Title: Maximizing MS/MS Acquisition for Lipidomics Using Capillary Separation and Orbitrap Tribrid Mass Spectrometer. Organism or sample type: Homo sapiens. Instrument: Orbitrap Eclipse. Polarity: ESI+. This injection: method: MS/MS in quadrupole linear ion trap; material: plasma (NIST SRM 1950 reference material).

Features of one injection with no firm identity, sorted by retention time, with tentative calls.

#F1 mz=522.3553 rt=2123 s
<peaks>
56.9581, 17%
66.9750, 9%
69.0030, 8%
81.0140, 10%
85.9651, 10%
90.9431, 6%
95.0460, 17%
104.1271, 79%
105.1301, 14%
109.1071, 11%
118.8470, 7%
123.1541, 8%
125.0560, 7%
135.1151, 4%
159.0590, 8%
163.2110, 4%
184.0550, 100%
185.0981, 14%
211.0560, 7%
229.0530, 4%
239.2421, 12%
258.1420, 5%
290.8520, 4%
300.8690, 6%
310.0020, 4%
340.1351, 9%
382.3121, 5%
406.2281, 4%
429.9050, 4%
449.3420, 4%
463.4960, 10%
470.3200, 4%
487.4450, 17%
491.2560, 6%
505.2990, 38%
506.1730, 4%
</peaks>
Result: Composition C26H53NO7P+; not identified further. This scan alone may not settle the call. Some main peaks are unassigned, so the spectrum may be mixed.

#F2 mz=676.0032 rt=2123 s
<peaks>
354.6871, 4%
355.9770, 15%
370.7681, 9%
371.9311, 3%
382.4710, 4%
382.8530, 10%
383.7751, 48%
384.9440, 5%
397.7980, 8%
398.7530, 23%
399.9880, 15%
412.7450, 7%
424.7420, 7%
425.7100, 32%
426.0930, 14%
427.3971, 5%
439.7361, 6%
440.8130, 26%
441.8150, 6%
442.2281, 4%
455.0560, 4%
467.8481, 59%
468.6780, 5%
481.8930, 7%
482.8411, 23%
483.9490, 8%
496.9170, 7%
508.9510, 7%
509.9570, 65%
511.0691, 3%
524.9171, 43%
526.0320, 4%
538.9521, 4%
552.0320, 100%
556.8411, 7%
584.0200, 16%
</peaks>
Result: Reads as inorganic or metal-containing ion. Confidence 0.65.

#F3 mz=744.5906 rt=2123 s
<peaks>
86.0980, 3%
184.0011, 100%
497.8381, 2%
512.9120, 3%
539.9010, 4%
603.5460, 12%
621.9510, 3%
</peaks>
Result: Ion formula probably C42H83NO7P+. This scan alone may not settle the call.

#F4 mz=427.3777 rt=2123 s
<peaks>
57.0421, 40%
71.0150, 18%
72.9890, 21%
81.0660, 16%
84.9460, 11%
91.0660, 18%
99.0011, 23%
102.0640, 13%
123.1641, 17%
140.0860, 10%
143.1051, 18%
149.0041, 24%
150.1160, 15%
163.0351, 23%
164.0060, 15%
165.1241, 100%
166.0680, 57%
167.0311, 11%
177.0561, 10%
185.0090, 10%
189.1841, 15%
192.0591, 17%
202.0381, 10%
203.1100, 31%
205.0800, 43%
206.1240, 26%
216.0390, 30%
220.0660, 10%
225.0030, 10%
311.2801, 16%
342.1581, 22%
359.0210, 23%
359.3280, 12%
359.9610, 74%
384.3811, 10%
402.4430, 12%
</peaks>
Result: Ion formula probably C26H51O4+. This scan alone may not settle the call. Some main peaks are unassigned, so the spectrum may be mixed.

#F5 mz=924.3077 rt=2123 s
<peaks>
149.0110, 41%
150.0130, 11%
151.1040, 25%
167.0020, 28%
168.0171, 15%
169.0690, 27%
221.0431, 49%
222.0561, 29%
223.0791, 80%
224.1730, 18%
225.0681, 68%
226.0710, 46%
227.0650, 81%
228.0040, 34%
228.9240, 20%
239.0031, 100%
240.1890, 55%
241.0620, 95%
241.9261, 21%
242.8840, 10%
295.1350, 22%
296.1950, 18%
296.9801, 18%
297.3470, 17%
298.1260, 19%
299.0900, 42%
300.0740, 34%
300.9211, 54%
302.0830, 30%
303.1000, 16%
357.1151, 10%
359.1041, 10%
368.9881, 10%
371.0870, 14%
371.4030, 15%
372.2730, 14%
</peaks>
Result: Reads as siloxane background ion. This scan alone may not settle the call. Confidence 0.93.

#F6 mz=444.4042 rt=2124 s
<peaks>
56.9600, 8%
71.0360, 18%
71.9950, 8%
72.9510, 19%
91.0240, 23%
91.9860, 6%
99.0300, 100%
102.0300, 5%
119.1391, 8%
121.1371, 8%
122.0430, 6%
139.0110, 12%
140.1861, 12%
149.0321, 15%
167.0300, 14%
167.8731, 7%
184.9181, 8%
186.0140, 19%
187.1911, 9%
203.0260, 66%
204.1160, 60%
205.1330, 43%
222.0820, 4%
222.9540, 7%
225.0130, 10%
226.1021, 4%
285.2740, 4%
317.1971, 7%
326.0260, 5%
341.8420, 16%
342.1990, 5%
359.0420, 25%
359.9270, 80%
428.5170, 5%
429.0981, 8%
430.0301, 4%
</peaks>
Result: Composition C26H54NO4+; not identified further. This scan alone may not settle the call. Some main peaks are unassigned, so the spectrum may be mixed.

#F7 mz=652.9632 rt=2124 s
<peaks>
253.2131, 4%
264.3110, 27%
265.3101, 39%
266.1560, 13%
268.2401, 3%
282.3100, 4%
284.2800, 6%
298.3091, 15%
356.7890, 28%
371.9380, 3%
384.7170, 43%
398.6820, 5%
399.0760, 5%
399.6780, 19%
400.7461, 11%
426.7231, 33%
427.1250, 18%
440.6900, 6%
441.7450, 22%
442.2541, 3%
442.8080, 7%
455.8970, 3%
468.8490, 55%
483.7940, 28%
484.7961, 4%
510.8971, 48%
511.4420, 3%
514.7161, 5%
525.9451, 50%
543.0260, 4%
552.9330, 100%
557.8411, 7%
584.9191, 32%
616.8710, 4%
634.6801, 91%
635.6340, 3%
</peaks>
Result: Reads as inorganic or metal-containing ion. Confidence 0.65.

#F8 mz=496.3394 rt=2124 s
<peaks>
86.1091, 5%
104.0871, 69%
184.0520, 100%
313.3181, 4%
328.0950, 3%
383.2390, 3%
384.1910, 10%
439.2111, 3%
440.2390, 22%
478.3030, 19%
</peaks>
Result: Composition C24H51NO7P+; not identified further. This scan alone may not settle the call. Confidence 0.94.

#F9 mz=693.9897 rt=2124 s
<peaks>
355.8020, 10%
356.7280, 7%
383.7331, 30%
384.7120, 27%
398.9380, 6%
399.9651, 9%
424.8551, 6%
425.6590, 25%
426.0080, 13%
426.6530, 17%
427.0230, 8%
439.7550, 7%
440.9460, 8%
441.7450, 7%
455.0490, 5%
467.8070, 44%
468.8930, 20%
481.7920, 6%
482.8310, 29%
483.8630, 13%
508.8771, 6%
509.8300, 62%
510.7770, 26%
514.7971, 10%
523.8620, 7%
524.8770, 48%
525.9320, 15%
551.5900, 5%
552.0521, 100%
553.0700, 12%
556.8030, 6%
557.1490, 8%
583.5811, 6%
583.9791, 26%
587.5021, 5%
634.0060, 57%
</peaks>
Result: Reads as inorganic or metal-containing ion. Confidence 0.65.

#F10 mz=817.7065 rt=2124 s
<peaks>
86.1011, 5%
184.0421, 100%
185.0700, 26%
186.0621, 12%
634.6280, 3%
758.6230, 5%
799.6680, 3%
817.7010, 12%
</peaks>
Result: Ion formula probably C47H96N2O6P+. The selected precursor is its M+2 isotope peak.

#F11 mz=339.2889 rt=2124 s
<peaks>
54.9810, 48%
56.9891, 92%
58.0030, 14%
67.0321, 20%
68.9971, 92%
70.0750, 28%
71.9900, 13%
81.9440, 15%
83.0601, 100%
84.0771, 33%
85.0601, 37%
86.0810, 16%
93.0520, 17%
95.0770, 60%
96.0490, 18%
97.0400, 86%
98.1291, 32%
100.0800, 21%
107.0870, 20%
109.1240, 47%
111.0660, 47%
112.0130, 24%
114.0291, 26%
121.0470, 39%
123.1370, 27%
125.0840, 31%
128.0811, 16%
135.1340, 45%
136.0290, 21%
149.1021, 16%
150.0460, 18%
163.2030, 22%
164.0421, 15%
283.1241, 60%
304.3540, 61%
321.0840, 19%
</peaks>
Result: Not annotated.

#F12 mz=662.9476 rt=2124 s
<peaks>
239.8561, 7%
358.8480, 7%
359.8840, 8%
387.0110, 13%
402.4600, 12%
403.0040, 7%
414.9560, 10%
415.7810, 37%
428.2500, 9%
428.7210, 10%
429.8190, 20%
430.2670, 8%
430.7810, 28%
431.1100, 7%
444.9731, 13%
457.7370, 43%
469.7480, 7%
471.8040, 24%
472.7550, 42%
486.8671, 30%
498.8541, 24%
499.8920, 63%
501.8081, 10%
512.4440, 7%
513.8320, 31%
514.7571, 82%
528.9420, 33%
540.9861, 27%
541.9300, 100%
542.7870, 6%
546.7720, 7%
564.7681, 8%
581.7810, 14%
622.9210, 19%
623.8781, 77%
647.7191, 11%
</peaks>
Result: Reads as inorganic or metal-containing ion. Confidence 0.65.

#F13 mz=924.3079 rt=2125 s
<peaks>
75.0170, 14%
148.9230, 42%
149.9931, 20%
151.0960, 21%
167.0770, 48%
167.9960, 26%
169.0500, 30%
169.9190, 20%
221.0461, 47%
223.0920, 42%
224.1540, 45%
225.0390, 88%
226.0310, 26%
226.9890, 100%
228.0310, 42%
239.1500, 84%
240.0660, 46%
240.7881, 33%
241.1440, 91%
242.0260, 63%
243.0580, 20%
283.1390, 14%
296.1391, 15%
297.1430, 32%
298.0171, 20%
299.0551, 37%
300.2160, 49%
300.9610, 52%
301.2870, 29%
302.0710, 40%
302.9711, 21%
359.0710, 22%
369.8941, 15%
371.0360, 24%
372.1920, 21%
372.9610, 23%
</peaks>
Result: Reads as siloxane background ion. This scan alone may not settle the call. Confidence 0.93.

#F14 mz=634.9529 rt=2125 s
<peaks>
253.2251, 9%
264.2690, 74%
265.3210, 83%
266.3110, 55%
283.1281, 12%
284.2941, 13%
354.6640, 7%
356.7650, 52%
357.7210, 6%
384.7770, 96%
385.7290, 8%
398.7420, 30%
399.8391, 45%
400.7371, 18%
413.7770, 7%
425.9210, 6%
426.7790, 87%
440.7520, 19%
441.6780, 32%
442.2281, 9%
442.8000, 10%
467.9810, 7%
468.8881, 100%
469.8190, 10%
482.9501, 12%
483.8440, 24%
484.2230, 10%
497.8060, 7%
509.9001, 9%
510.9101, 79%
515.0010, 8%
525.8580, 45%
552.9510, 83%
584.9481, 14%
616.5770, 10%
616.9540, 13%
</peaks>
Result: Reads as inorganic or metal-containing ion. Confidence 0.65.

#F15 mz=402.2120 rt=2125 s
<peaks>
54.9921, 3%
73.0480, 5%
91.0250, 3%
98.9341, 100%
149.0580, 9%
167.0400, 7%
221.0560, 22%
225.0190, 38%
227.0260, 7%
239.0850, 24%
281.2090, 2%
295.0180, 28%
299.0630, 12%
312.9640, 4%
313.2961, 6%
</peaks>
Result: Reads as siloxane background ion. This scan alone may not settle the call. Confidence 0.93.

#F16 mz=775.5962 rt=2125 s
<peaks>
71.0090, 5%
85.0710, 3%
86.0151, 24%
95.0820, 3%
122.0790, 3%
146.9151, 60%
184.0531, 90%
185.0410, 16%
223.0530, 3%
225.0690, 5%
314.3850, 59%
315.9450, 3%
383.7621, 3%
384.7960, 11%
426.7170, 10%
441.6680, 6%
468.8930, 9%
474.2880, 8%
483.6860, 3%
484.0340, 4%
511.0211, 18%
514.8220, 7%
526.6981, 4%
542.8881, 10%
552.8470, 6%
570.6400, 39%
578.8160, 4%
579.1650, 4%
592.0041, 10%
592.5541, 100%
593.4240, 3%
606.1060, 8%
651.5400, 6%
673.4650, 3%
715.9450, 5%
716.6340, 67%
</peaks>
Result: Ion formula probably C42H84N2O8P+.
